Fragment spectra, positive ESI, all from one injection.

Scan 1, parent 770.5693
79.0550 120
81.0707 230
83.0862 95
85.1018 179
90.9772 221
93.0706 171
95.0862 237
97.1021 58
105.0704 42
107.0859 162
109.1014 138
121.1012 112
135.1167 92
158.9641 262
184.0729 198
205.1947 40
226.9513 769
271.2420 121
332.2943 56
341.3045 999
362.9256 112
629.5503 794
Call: Composition C43H81NO8P+; not identified further. Eluted at 21.8 min.

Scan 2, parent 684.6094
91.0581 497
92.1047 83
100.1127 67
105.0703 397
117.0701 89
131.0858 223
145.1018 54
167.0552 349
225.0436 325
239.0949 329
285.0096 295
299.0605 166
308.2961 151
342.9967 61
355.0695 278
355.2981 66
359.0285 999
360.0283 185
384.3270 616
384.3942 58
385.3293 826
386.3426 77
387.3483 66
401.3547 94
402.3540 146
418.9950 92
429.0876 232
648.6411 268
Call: Fragments with one fitting formula: 145.1018 C11H13+, 131.0858 C10H11+, 117.0701 C9H9+, 105.0703 C8H9+, 100.1127 C6H14N+. No confident formula. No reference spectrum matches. Eluted at 22.0 min.

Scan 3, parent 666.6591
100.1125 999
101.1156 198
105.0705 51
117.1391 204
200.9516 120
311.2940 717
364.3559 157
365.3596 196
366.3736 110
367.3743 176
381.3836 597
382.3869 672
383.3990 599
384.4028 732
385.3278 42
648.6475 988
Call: Tentative composition C42H85N2O3+. The selected precursor is its M+1 isotope peak. Eluted at 21.2 min.

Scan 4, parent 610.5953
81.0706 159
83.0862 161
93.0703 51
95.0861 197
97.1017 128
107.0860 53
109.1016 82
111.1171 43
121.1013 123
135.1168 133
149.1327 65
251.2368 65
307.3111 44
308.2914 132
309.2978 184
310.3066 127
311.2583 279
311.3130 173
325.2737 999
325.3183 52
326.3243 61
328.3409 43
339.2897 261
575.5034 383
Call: Composition C38H77N2O3+; not identified further. The selected precursor is its M+1 isotope peak. Eluted at 21.1 min.

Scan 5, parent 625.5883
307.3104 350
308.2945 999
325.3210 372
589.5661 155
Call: Composition C38H77N2O4+; not identified further. Eluted at 21.7 min.

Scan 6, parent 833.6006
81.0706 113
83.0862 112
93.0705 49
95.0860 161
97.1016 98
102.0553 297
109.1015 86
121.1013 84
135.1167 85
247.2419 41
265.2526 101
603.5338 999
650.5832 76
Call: Tentatively CCCCCCCCC=CCCCCCCCC(=O)OCC(COP(=O)(O)OCCNC(=O)OCC)OC(=O)CCCCCCCC=CCCCCCCCC or a related isomer (C44H82NO10P, [M+NH4]+). This ion alone may not settle the call. Estimated probability 0.50. Eluted at 21.5 min.
Peaks:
  81.0706 C6H9+
  83.0862 C6H11+
  93.0705 C7H9+
  95.0860 C7H11+
  97.1016 C7H13+
  102.0553 C4H8NO2+
  109.1015 C8H13+
  121.1013 C9H13+
  135.1167 C10H15+
  265.2526 C18H33O+
  603.5338 C34H71N2O6+

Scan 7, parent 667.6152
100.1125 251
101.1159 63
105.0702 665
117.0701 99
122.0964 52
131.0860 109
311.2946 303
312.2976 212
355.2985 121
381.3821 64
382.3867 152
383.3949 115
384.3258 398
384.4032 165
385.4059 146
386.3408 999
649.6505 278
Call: Fragments with one fitting formula: 131.0860 C10H11+, 122.0964 C8H12N+, 117.0701 C9H9+, 105.0702 C8H9+, 100.1125 C6H14N+. No confident formula. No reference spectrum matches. Eluted at 21.2 min.

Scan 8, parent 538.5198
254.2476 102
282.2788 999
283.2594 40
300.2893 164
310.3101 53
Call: Composition C34H68NO3+; not identified further. Eluted at 21.8 min.

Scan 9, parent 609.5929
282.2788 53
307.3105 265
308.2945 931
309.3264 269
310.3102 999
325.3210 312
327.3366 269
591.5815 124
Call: Composition C38H77N2O3+; not identified further. Eluted at 21.6 min.

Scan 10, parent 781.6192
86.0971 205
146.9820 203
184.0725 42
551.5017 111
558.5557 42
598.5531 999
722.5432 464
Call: Composition C43H87N2NaO6P+; not identified further. Eluted at 21.7 min.

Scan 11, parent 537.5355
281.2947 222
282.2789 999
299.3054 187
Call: Composition C34H69N2O2+; not identified further. Eluted at 21.9 min.

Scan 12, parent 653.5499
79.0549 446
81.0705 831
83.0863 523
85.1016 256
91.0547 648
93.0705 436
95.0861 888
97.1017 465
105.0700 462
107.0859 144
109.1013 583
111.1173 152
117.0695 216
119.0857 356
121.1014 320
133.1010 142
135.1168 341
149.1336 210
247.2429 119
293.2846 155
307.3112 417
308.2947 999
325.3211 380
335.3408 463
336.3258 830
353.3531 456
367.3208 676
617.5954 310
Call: Tentative composition C43H73O4+. Estimated probability 0.76. Eluted at 21.2 min.
Peaks:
  79.0549 C6H7+
  81.0705 C6H9+
  83.0863 C6H11+
  85.1016 C6H13+
  91.0547 C7H7+
  93.0705 C7H9+
  95.0861 C7H11+
  97.1017 C7H13+
  105.0700 C8H9+
  107.0859 C8H11+
  109.1013 C8H13+
  111.1173 C8H15+
  117.0695 C9H9+
  119.0857 C9H11+
  121.1014 C9H13+
  133.1010 C10H13+
  135.1168 C10H15+
  149.1336 C11H17+
  247.2429 C18H31+
  293.2846 C20H37O+
  367.3208 C23H43O3+

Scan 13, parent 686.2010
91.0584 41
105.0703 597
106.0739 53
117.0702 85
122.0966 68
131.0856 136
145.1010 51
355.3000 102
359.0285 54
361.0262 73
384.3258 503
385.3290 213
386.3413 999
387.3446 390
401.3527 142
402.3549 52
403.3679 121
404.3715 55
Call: Fragments with one fitting formula: 131.0856 C10H11+, 122.0966 C8H12N+, 117.0702 C9H9+, 105.0703 C8H9+. No confident formula. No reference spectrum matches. Eluted at 21.1 min.

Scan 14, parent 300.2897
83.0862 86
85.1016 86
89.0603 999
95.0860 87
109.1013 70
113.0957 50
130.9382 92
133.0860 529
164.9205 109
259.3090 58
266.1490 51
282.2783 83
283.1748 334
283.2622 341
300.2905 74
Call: Composition C18H38NO2+; not identified further. Eluted at 21.8 min.

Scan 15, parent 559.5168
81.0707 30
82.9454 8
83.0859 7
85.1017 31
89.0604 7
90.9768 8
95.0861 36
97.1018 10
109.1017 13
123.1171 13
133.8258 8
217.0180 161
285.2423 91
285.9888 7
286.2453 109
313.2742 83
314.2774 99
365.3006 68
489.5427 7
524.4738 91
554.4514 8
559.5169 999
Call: Composition C34H68N2NaO2+; not identified further. This ion alone may not settle the call. Eluted at 21.0 min.

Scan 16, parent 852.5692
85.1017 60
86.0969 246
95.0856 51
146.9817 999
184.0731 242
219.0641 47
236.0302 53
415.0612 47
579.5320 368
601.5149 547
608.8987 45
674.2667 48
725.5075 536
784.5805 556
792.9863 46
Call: Fragments with one fitting formula: 95.0856 C7H11+, 86.0969 C5H12N+, 85.1017 C6H13+. No confident formula. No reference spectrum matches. Eluted at 21.5 min.

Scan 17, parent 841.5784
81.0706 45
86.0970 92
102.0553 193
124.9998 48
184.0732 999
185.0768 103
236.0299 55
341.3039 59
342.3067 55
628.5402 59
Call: A weak lead: PS 40:4, C46H82NO10P, [M+H]+. The selected precursor is its M+1 isotope peak. Estimated probability 0.60. Eluted at 21.5 min.

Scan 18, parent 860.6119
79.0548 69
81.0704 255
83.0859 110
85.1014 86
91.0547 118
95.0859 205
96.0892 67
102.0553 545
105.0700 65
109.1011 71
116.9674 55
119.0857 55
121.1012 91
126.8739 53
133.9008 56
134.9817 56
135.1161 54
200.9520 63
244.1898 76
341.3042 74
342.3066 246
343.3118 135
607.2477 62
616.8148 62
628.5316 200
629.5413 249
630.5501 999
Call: Fragments with one fitting formula: 121.1012 C9H13+, 119.0857 C9H11+, 109.1011 C8H13+, 105.0700 C8H9+, 102.0553 C4H8NO2+, 95.0859 C7H11+, 91.0547 C7H7+, 85.1014 C6H13+, 83.0859 C6H11+, 81.0704 C6H9+, 79.0548 C6H7+. No confident formula. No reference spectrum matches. Eluted at 21.4 min.

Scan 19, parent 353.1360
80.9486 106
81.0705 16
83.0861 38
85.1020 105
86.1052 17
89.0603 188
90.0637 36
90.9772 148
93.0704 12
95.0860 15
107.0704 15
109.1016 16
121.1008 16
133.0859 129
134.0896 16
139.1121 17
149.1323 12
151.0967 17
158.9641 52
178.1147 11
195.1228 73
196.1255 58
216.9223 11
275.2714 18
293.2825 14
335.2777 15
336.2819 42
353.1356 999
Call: Fragments with one fitting formula: 139.1121 C9H15O+, 133.0859 C6H13O3+, 109.1016 C8H13+, 107.0704 C4H11O3+, 95.0860 C7H11+, 93.0704 C7H9+, 89.0603 C4H9O2+, 85.1020 C6H13+, 83.0861 C6H11+, 81.0705 C6H9+. Often a marker: 133.0859 (polyethylene glycol unit), 89.0603 (polyethylene glycol unit); isomers are possible. No confident formula. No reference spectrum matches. Eluted at 21.9 min.

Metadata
Species: Homo sapiens
Mass spectrometer: Exactive (Thermo Scientific)
Study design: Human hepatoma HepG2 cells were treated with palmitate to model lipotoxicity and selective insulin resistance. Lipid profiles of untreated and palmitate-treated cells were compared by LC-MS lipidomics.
Treatment: untreated control
Material: hepatoma cells
Strain: HepG2
Extract: chloroform/methanol
Study: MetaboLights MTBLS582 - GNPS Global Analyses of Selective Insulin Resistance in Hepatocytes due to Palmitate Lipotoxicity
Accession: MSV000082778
